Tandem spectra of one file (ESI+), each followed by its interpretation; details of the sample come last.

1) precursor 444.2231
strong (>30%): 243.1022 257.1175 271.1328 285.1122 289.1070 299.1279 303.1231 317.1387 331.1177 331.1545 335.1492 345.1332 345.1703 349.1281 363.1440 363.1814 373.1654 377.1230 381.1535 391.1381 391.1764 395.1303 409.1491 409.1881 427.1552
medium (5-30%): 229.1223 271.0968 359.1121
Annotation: Fragments: 363.1440 C19H23O7+, 349.1281 C18H21O7+. Likely formula C21H30O9 ([M+NH4]+, ion C21H34NO9+). Retention time: 331 s.

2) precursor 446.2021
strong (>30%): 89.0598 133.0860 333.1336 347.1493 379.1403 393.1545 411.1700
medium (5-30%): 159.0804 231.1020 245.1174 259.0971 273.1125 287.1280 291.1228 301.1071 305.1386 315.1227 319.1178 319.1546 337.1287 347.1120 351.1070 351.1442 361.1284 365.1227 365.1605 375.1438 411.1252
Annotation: Main product ions: 393.1545 C20H25O8+, 333.1336 C18H21O6+, 133.0860 C6H13O3+, 89.0598 C4H9O2+. Likely formula C20H28O10 ([M+NH4]+, ion C20H32NO10+). Retention time: 318 s.

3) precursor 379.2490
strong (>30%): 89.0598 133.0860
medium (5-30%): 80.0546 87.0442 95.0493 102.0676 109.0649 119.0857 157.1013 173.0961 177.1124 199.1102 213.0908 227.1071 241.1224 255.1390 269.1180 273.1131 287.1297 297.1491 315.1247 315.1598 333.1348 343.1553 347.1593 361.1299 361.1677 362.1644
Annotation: Fragments: 173.0961 C12H13O+, 157.1013 C12H13+, 119.0857 C9H11+, 109.0649 C7H9O+, 95.0493 C6H7O+, 87.0442 C4H7O2+. Best ion formula, uncertain: C22H35O5+. Retention time: 304 s.

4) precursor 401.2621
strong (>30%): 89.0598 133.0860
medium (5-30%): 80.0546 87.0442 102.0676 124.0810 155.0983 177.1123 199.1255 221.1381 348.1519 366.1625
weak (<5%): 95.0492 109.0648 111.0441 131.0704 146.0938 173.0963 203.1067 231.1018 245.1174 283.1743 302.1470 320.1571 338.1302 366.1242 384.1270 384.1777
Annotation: By mass alone: 133.0860 C6H13O3+, 89.0598 C4H9O2+, 87.0442 C4H7O2+. No confident formula. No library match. Retention time: 309 s.

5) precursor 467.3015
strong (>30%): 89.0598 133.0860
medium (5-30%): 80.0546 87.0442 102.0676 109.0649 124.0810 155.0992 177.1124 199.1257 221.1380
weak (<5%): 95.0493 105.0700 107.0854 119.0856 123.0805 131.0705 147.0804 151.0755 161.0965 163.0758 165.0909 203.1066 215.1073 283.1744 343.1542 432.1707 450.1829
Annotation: By mass alone: 133.0860 C6H13O3+, 109.0649 C7H9O+, 89.0598 C4H9O2+, 87.0442 C4H7O2+. Candidate ion formulas, none certain: C26H43O7+, score 0.10. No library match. Retention time: 328 s.

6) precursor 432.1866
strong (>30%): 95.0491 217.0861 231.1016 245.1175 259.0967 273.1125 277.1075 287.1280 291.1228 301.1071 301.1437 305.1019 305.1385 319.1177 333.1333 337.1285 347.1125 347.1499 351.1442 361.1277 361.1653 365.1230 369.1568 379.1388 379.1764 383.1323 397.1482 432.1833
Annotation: Fragments: 379.1388 C19H23O8+, 351.1442 C18H23O7+. Likely formula C19H26O10 ([M+NH4]+, ion C19H30NO10+). Retention time: 317 s.

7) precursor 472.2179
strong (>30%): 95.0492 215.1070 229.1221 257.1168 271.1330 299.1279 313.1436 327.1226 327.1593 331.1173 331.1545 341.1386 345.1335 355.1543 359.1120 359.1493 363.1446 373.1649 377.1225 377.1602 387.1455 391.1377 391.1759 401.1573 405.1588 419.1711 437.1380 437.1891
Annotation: Main product ions: 419.1711 C22H27O8+, 373.1649 C21H25O6+. Likely formula C22H30O10 ([M+NH4]+, ion C22H34NO10+). Retention time: 338 s.

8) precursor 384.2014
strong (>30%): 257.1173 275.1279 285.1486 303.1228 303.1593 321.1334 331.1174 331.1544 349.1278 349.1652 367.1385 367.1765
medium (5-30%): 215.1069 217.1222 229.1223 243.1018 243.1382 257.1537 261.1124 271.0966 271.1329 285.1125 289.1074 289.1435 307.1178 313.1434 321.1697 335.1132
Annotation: Precursor loses H2O + NH3 to 349.1652. Peaks explained: 349.1652 C19H25O6+, 331.1544 C19H23O5+, 321.1334 C17H21O6+, 303.1593 C18H23O4+. Likely formula C19H26O7 ([M+NH4]+, ion C19H30NO7+). Retention time: 318 s.

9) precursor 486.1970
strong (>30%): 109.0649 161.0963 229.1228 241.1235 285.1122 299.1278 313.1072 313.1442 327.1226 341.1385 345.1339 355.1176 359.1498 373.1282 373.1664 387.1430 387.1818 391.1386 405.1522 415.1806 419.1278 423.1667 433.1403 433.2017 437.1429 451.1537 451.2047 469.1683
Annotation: Assigned ions: 423.1667 C21H27O9+, 391.1386 C20H23O8+, 387.1430 C21H23O7+, 373.1282 C20H21O7+. Likely formula C22H28O11 ([M+NH4]+, ion C22H32NO11+). Retention time: 320 s.

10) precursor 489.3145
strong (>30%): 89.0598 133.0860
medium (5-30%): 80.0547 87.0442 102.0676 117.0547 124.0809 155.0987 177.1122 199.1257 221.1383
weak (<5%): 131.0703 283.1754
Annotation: By mass alone: 133.0860 C6H13O3+, 117.0547 C5H9O3+, 89.0598 C4H9O2+, 87.0442 C4H7O2+. No confident formula. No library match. Retention time: 330 s.

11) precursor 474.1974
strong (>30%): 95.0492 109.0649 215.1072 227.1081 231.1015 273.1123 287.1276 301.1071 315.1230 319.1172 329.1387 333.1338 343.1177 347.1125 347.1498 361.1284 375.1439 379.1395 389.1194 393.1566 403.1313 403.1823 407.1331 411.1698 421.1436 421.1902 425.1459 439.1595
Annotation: Precursor loses H2O + NH3 to 439.1595. Fragments: 439.1595 C21H27O10+, 407.1331 C20H23O9+, 379.1395 C19H23O8+, 375.1439 C20H23O7+, 361.1284 C19H21O7+, 333.1338 C18H21O6+. Likely formula C21H28O11 ([M+NH4]+, ion C21H32NO11+). Retention time: 307 s.

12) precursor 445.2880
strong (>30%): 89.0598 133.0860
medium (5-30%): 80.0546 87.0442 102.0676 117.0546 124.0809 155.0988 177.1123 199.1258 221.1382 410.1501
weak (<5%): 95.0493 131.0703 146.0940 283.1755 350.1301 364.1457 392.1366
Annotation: By mass alone: 133.0860 C6H13O3+, 117.0546 C5H9O3+, 89.0598 C4H9O2+, 87.0442 C4H7O2+. No confident formula. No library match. Retention time: 318 s.

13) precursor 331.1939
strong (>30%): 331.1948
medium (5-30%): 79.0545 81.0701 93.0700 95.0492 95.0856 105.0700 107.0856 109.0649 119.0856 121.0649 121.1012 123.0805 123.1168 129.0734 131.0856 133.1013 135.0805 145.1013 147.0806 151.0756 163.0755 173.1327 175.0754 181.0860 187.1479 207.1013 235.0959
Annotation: By mass alone: 173.1327 C13H17+, 121.1012 C9H13+, 121.0649 C8H9O+, 107.0856 C8H11+, 95.0856 C7H11+, 95.0492 C6H7O+, 93.0700 C7H9+, 81.0701 C6H9+. Candidate ion formulas, none certain: C17H31O4S+, score 0.39. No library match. Retention time: 320 s.

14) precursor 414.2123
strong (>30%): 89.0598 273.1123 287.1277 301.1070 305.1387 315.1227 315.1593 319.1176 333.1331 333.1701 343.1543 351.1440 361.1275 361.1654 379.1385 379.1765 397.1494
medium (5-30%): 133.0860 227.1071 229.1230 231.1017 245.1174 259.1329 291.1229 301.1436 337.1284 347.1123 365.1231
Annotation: Precursor loses H2O + NH3 to 379.1765. Main product ions: 379.1765 C20H27O7+, 361.1654 C20H25O6+, 351.1440 C18H23O7+, 333.1331 C18H21O6+. Likely formula C20H28O8 ([M+NH4]+, ion C20H32NO8+). Retention time: 314 s.

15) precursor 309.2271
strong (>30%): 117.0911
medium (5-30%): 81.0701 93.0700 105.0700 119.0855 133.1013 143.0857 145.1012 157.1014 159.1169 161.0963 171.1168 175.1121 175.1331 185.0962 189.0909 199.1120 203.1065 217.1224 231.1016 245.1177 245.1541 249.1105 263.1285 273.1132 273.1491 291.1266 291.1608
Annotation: Fragments: 175.1331 C9H19O3+, 159.1169 C12H15+, 157.1014 C12H13+, 117.0911 C6H13O2+. Tentatively PPG (5), CC(O)COC(C)COC(C)COC(C)COC(C)CO or a related isomer (C15H32O6, [M+H]+). Retention time: 333 s.

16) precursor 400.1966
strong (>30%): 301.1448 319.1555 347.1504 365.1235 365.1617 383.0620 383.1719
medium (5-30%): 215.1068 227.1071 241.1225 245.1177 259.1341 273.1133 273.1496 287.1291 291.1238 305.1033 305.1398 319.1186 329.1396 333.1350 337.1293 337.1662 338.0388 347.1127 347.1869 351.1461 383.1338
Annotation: Likely formula C19H26O8 ([M+NH4]+, ion C19H30NO8+). Retention time: 315 s.

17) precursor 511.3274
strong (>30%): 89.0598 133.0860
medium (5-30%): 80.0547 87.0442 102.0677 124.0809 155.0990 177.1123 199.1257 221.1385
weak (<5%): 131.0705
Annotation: By mass alone: 133.0860 C6H13O3+, 89.0598 C4H9O2+, 87.0442 C4H7O2+. Candidate ion formulas, none certain: C28H47O8+, score 0.33. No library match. Retention time: 335 s.

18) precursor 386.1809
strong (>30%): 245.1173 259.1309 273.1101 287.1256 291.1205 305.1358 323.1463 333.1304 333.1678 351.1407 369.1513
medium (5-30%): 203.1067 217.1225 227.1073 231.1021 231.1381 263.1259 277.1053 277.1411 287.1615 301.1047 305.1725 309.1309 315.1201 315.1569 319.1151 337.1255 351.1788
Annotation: The ion is C18H28NO8+. A better scan would help confirm this. Retention time: 326 s.

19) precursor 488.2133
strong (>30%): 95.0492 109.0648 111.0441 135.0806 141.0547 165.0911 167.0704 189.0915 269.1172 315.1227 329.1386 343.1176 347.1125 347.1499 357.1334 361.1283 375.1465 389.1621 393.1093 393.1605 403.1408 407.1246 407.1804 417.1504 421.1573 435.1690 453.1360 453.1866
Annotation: Peaks explained: 357.1334 C20H21O6+, 111.0441 C6H7O2+, 109.0648 C7H9O+, 95.0492 C6H7O+. Best ion formula, uncertain: C22H34NO11+. Retention time: 307 s.

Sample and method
Source given for the study: environmental samples
Instrument: Q Exactive
Study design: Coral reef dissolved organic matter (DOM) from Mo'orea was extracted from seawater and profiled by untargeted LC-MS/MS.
Method: Q Exactive LC-MS/MS, PPL extract
Setting: coral reef, Mo'orea
Material: seawater DOM (PPL extract)
Title: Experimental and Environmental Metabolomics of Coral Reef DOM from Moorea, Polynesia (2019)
